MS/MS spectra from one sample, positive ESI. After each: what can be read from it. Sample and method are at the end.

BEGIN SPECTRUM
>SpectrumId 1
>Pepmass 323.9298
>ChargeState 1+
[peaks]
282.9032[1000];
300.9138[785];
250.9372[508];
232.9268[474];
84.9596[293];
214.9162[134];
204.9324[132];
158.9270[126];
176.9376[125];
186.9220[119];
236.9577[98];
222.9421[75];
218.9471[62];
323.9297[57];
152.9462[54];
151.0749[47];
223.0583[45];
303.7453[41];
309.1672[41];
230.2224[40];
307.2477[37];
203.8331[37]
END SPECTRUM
Reads as inorganic or metal-containing ion. Elutes at 3.5 min.

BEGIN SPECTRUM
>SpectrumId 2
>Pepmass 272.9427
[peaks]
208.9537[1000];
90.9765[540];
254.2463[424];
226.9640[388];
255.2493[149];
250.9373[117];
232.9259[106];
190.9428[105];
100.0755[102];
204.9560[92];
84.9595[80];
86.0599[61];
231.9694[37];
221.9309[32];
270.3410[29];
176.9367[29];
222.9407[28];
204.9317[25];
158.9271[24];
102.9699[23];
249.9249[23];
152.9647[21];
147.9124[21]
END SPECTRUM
Reads as inorganic or metal-containing ion. Elutes at 3.5 min.

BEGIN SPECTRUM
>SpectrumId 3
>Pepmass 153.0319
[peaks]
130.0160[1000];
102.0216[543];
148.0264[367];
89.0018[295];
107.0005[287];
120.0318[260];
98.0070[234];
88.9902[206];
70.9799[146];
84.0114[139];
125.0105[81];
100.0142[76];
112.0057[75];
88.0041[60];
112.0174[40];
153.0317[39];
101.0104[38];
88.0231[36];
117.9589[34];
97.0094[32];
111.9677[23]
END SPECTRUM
Likely magnesium adduct ion: MgC5H9N2S+. Elutes at 3.5 min.

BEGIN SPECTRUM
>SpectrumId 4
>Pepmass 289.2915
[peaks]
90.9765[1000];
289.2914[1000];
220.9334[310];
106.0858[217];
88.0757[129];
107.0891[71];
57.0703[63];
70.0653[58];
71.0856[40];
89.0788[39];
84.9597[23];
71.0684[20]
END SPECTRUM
Best ion formula, uncertain: C17H38NO2+. The selected precursor is its M+1 isotope peak. Elutes at 3.6 min.

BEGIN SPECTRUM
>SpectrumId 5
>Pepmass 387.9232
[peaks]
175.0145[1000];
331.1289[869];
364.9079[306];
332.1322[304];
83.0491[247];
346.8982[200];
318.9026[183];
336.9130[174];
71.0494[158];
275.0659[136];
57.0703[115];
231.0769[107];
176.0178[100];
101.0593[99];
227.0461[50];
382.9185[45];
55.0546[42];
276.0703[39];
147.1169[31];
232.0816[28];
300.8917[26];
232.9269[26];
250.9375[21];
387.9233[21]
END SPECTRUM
Reads as inorganic or metal-containing ion. Elutes at 3.7 min.

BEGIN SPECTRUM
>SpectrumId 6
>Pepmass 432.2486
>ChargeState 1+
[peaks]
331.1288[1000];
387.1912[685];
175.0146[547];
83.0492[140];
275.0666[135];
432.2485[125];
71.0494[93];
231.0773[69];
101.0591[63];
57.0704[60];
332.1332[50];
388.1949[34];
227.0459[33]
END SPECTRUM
Mass differences fit C2H7N to 387.1912. Formula candidates: C23H34N3O5+, score 0.19; C19H40NNaO6P+, score 0.14. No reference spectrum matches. Elutes at 3.7 min.

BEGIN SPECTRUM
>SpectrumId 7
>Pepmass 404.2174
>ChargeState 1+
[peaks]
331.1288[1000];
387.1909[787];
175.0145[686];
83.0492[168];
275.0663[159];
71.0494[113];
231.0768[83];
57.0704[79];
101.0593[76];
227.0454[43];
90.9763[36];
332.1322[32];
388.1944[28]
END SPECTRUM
Reads as metal adduct ion. Elutes at 3.7 min.

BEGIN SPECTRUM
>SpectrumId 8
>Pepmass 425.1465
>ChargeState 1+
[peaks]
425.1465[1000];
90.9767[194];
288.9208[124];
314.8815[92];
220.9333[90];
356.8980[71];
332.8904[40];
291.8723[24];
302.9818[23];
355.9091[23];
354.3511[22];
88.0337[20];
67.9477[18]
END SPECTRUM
Best ion formula, uncertain: C21H26KN2O5+. This ion alone may not settle the call. Elutes at 3.7 min.

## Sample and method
Organism: Homo sapiens
Treatment: erlotinib
Method: positive mode LC-MS, Q Exactive
Material: cancer cell extract
Project: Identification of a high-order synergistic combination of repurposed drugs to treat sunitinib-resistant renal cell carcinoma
